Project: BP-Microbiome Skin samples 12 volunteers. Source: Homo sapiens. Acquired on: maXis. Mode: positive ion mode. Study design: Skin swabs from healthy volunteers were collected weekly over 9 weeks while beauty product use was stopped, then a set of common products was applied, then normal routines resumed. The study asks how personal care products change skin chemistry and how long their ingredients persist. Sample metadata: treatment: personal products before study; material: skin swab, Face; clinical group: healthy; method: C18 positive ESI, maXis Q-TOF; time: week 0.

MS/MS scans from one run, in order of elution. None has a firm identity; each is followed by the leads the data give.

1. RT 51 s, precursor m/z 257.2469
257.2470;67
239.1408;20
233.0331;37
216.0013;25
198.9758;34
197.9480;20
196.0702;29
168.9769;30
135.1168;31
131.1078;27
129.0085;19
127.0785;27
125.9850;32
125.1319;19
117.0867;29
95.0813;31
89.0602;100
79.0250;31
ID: C16H33O2+; most likely C16H32O2 as [M+H]+. No structure assigned. Much of the strong signal is not assigned to this ion.

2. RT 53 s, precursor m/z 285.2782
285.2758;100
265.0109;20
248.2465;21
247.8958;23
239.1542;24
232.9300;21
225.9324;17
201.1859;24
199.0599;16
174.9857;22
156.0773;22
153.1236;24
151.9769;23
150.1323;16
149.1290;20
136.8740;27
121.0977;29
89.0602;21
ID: Tentative composition C18H37O2+. A better scan would help confirm this. Much of the strong signal is not assigned to this ion.

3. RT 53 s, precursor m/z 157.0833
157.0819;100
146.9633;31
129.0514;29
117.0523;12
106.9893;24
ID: Tentative composition C6H14NaO3+. This ion alone may not settle the call.

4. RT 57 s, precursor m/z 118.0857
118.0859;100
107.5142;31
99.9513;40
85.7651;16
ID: Tentative composition C5H12NO2+. A better scan would help confirm this.

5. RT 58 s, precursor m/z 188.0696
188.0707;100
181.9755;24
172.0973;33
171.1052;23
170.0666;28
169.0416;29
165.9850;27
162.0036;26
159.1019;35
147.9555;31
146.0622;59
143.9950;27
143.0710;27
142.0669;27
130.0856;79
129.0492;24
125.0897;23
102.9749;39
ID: Tentative composition C11H10NO2+. A better scan would help confirm this. Much of the strong signal is not assigned to this ion.

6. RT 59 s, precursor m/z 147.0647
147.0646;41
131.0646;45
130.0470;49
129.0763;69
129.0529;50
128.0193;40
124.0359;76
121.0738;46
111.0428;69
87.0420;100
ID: C6H11O4+; most likely C6H10O4 as [M+H]+. No structure assigned. Much of the strong signal is not assigned to this ion.

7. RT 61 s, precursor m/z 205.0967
205.0959;27 = C11H13N2O2+ (precursor)
196.0648;6
189.0741;19
188.1165;9
188.0700;100 = C11H10NO2+ (NH3 lost)
186.9546;11
186.0419;7
164.9979;7
163.9454;8
163.0426;12
159.1094;6
159.0876;22
147.0622;8
146.0585;46 = C9H8NO+ (C2H5NO lost)
145.0848;6
132.0805;10 = C9H10N+ (piece *Cc1c[nH]c2ccccc12)
118.0675;8
105.0326;7 = C7H5O+
ID: [M+H]+ of C11H12N2O2, probably Tryptophan, NC(Cc1c[nH]c2ccccc12)C(=O)O. Class: Indoles and derivatives. A better scan would help confirm this. Confidence 0.87.
Chance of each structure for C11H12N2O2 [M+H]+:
  Tryptophan, NC(Cc1c[nH]c2ccccc12)C(=O)O: 0.87
  something else: 0.13

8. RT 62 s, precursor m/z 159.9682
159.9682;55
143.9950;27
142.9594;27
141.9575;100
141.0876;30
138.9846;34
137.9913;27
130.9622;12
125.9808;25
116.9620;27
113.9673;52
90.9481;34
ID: Reads as inorganic or metal-containing ion. A better scan would help confirm this. Confidence 0.74.

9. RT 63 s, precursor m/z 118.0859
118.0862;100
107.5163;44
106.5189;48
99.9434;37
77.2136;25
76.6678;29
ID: Tentative composition C5H12NO2+. A better scan would help confirm this. Much of the strong signal is not assigned to this ion.

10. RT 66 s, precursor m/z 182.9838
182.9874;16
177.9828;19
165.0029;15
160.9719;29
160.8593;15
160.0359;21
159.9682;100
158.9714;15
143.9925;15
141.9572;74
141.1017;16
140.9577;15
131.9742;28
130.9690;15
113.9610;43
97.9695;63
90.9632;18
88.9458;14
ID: Reads as inorganic or metal-containing ion. Confidence 0.80.

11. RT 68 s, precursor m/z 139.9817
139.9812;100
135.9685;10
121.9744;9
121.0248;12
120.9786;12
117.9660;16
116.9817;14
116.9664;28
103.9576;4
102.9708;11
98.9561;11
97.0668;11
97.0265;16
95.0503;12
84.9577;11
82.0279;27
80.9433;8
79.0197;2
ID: Reads as inorganic or metal-containing ion. A better scan would help confirm this. Confidence 0.76.

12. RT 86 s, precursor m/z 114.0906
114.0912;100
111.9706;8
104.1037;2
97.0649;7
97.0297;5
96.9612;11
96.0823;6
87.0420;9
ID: Tentative composition C6H12NO+. A better scan would help confirm this.

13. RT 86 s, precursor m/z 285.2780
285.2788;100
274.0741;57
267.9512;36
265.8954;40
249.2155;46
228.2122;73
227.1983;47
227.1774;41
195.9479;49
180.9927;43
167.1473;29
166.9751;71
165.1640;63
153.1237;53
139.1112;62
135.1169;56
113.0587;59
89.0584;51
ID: Tentative composition C18H37O2+. A better scan would help confirm this. Much of the strong signal is not assigned to this ion.

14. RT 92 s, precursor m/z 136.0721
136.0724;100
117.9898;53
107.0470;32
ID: Tentative composition C6H11NNaO+. This ion alone may not settle the call.

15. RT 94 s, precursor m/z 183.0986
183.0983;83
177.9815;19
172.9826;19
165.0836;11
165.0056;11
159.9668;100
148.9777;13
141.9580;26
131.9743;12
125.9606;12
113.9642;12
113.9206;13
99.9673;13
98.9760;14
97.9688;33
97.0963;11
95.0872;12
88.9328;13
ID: Reads as inorganic or metal-containing ion. A better scan would help confirm this. Confidence 0.78.

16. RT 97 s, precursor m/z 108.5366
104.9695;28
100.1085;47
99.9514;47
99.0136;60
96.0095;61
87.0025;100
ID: Reads as inorganic or metal-containing ion. A better scan would help confirm this. Confidence 0.65.

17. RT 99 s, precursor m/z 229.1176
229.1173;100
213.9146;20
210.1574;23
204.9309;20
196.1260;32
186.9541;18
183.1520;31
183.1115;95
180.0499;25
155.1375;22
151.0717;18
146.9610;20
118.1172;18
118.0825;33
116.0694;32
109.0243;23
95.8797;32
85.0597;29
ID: Ion formula C10H17N2O4+; adduct and structure open. A better scan would help confirm this.

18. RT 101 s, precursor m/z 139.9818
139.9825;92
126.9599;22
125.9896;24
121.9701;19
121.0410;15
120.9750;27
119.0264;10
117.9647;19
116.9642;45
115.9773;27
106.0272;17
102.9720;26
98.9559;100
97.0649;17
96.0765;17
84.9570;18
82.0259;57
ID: Reads as inorganic or metal-containing ion. A better scan would help confirm this. Confidence 0.77.

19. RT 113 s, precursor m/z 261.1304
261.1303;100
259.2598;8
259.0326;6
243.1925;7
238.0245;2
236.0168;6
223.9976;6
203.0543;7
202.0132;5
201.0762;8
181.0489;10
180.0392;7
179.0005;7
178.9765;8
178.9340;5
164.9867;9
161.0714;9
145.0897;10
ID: Tentative composition C10H22NaO6+. This ion alone may not settle the call.

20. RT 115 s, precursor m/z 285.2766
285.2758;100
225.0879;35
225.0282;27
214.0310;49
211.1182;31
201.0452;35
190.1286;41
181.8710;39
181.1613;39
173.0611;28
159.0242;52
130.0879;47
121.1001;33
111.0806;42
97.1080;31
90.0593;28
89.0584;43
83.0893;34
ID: Tentative composition C18H37O2+. A better scan would help confirm this. Much of the strong signal is not assigned to this ion.

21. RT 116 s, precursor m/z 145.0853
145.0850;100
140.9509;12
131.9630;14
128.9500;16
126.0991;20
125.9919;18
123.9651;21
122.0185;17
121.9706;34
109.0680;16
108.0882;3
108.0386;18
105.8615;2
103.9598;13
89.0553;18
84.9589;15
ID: Tentative composition C7H13O3+. A better scan would help confirm this. Much of the strong signal is not assigned to this ion.

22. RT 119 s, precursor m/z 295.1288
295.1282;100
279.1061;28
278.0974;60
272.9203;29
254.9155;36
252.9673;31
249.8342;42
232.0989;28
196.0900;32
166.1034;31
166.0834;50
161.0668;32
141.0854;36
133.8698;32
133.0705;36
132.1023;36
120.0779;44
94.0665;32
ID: Tentative composition C14H19N2O5+. Much of the strong signal is not assigned to this ion.

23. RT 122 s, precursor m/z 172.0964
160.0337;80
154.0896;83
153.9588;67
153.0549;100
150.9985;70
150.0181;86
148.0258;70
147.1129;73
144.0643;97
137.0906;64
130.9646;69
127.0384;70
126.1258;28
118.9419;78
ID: Tentative composition C8H14NO3+. This ion alone may not settle the call. Much of the strong signal is not assigned to this ion.

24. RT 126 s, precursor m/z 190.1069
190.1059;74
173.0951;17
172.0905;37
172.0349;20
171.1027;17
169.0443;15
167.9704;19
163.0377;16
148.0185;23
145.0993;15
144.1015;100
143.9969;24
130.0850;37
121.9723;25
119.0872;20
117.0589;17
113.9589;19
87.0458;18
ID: Tentative composition C8H16NO4+. Much of the strong signal is not assigned to this ion.

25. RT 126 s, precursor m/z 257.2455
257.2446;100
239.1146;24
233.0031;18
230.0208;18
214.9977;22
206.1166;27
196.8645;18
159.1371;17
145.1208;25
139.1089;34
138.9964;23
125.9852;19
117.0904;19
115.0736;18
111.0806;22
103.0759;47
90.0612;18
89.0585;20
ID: Tentative composition C16H33O2+. A better scan would help confirm this.
